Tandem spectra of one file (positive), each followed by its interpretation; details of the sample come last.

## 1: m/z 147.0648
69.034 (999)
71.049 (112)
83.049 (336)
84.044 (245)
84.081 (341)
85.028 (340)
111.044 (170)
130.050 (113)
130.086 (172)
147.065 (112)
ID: Mass differences fit 2 H2O to 111.044, CH2O2 + H2O to 83.049. Small ions: 85.028 C4H5O2+, 84.081 C5H10N+, 84.044 C4H6NO+, 83.049 C5H7O+, 71.049 C4H7O+, 69.034 C4H5O+. No formula scored well. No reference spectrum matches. tR 1.6 min.

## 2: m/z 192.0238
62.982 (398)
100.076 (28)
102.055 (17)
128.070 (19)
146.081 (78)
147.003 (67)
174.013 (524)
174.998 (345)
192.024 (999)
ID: Mass differences fit NH3 to 174.998, H2O to 174.013, CH3NO to 147.003, C5H7NO3 to 62.982. No formula scored well. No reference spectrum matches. tR 1.7 min.

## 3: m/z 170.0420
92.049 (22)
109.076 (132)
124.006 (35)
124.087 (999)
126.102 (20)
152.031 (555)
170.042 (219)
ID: The ion is C5H9NNaO4+. tR 1.6 min.

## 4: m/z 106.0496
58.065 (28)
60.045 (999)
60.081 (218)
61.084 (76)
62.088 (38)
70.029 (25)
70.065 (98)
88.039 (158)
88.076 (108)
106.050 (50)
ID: Tentatively SERINE, NC(CO)C(=O)O (C3H7NO3, [M+H]+). Likely class: Carboxylic acids and derivatives. tR 1.6 min.
Candidates for C3H7NO3 [M+H]+, with the chance of each: 68% SERINE, NC(CO)C(=O)O; 32% something else
Peaks: 106.050 C3H8NO3+ (precursor); 88.039 C3H6NO2+ (H2O lost); 60.045 C2H6NO+ (CH2O2 lost)

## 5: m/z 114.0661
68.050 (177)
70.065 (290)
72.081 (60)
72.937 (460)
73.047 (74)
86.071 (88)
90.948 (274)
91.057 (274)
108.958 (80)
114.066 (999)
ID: The ion is C4H8N3O+. A better scan would help confirm this. tR 1.7 min.

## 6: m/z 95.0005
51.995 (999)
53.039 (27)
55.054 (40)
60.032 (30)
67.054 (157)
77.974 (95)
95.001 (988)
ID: [M+H]+ of CH3ClN2O; a weak lead is chlorourea, NC(=O)NCl or something close to it. tR 1.6 min.
Candidates for CH3ClN2O [M+H]+, with the chance of each: 45% chlorourea, NC(=O)NCl; 55% something else
Peaks: 95.001 CH4ClN2O+ (precursor); 77.974 CHClNO+ (NH3 lost)

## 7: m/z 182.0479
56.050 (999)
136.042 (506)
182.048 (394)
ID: [M+H]+ of C5H11NO4S; probably methionine sulfone, CS(=O)(=O)CCC(N)C(=O)O or a near isomer. tR 1.7 min.
Candidates for C5H11NO4S [M+H]+, with the chance of each: 47% methionine sulfone, CS(=O)(=O)CCC(N)C(=O)O; 53% something else
Peaks: 182.048 C5H12NO4S+ (precursor); 136.042 C4H10NO2S+ (CH2O2 lost); 56.050 C3H6N+

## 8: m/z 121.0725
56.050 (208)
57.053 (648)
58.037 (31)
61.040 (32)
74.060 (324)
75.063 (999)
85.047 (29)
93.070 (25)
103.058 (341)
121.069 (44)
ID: Small ions: 74.060 C3H8NO+, 56.050 C3H6N+. No formula scored well. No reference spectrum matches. tR 1.6 min.

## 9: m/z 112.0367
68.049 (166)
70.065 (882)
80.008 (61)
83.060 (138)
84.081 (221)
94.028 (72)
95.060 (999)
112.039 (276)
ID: The ion is C3H7NNaO2+. Another ion of the same compound would help confirm this. tR 1.5 min.

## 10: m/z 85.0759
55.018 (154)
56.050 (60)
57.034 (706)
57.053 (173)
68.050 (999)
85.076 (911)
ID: C4H9N2+; most likely C4H8N2 as [M+H]+. No structure assigned. tR 1.6 min.

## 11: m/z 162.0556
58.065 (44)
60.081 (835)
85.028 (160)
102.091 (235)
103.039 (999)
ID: No formula scored well. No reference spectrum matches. tR 1.7 min.

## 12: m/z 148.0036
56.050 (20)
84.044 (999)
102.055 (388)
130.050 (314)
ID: Tentative composition C2H7NNaO3S+. Much of the strong signal is not assigned to this ion. tR 1.6 min.

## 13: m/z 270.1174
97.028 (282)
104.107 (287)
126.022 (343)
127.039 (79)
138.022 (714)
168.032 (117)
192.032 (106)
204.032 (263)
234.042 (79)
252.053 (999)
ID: Small ions: 127.039 C6H7O3+, 104.107 C5H14NO+, 97.028 C5H5O2+. No formula scored well. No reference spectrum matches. tR 1.6 min.

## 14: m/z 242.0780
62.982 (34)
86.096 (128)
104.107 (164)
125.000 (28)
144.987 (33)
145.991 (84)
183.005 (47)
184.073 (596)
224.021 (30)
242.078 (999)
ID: Tentative composition C7H17NO6P+. tR 1.7 min.
Candidates for C7H17NO6P [M+H]+, with the chance of each: 38% C[N+](C)(C)CCOP(=O)(O)OCC(=O)O; 62% something else
Peaks: 242.078 C7H17NO6P+ (precursor); 184.073 C5H15NO4P+ (C2H2O2 lost); 183.005 C4H8O6P+ (C3H9N lost); 125.000 C2H6O4P+; 104.107 C5H14NO+; 86.096 C5H12N+

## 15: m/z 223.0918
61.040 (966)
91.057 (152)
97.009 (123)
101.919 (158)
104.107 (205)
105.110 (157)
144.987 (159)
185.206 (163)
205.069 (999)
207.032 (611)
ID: The ion is C7H15N2O6+. A better scan would help confirm this. tR 1.6 min.

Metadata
Organism or sample type: Homo sapiens
Material: cord serum
Method: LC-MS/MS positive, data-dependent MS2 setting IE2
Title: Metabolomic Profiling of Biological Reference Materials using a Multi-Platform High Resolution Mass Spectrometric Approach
Keywords: Metabolomics, Biofluid
MassIVE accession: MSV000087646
